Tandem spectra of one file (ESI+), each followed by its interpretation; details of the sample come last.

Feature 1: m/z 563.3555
{67.0546, 10} C5H7+
{81.0700, 12} C6H9+
{93.0700, 15} C7H9+
{95.0852, 11} C7H11+
{105.0697, 8} C8H9+
{109.1010, 13} C8H13+
{206.7880, 8}
{211.0936, 19} C9H16NaO4+
{267.1204, 16} C12H20NaO5+
{459.6670, 9}
{485.9728, 9}
{539.4277, 10}
{545.3459, 48} C30H50NaO7+
{563.3525, 100} C30H52NaO8+ precursor
Ion formula probably C30H52NaO8+. Confidence 0.74. Elutes at 6.8 min.

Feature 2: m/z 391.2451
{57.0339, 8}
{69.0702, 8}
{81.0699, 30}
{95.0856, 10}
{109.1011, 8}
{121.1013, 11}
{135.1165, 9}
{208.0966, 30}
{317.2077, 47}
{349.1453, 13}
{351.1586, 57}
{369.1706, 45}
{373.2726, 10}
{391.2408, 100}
Low-mass fragments fit 135.1165 C10H15+, 121.1013 C9H13+, 109.1011 C8H13+, 95.0856 C7H11+, 81.0699 C6H9+, 69.0702 C5H9+, 57.0339 C3H5O+. Elutes at 6.8 min.

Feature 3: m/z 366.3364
{55.0547, 8} C4H7+
{67.0545, 29} C5H7+
{69.0702, 16} C5H9+
{81.0700, 46} C6H9+
{83.0856, 10} C6H11+
{93.0696, 7} C7H9+
{95.0855, 40} C7H11+
{107.0853, 5} C8H11+
{109.1011, 17} C8H13+
{121.1011, 5} C9H13+
{123.1166, 7} C9H15+
{307.2625, 100} C20H35O2+
{308.2658, 8}
{366.3366, 69} C23H44NO2+ precursor
Tentatively the lipid FA 18:2 ester of choline (C23H44NO2, [M]+). Confidence 0.65. Elutes at 6.8 min.

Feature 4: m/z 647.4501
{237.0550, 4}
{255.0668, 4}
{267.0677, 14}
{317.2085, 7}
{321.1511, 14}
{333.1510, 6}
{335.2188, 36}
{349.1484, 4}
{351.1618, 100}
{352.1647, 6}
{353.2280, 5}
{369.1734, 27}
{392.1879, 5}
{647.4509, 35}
Ion formula probably C36H64NaO8+. Elutes at 6.8 min.

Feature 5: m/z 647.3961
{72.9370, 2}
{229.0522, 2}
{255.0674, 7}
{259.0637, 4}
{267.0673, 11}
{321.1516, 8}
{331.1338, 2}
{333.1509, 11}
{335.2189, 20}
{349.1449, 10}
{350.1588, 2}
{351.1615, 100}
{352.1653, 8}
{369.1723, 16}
Not annotated. Elutes at 6.9 min.

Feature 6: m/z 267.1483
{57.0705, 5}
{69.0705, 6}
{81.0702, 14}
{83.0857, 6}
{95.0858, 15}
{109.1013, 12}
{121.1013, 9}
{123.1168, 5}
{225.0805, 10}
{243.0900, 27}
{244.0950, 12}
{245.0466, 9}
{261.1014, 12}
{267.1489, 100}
Low-mass fragments fit 123.1168 C9H15+, 121.1013 C9H13+, 109.1013 C8H13+, 95.0858 C7H11+, 83.0857 C6H11+, 81.0702 C6H9+, 69.0705 C5H9+, 57.0705 C4H9+. Elutes at 6.9 min.

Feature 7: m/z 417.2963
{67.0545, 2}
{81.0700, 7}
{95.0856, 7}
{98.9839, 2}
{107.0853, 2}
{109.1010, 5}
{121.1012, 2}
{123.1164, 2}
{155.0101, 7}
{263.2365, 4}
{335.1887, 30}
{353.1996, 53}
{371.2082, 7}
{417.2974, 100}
Low-mass fragments fit 109.1010 C8H13+, 95.0856 C7H11+, 81.0700 C6H9+. Elutes at 6.9 min.

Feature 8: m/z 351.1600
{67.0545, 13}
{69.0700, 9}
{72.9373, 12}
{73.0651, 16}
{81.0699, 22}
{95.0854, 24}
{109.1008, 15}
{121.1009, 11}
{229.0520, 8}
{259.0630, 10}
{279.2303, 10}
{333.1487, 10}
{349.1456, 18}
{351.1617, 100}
Formula candidates: C17H28NaO4S+ (score 0.14, explains 81%). Mass differences fit H2O to 333.1487. Low-mass fragments fit 121.1009 C9H13+, 109.1008 C8H13+, 95.0854 C7H11+, 81.0699 C6H9+, 73.0651 C4H9O+, 69.0700 C5H9+, 67.0545 C5H7+. Elutes at 6.9 min.

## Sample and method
Source given for the study: C57BL/6N
Acquired on: Q Exactive
Study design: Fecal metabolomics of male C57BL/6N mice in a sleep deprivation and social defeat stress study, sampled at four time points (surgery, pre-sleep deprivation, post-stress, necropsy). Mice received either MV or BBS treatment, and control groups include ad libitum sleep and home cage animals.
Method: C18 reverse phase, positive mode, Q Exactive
Material: control food
Extract: methanol-water (1:1)
Latitude and longitude as deposited: 42.06 N, 87.67 W
Time: surgery
Project: ONR Primary - Stool
Tags: sleep, GNPS, ONR, Stool, Metabolomics
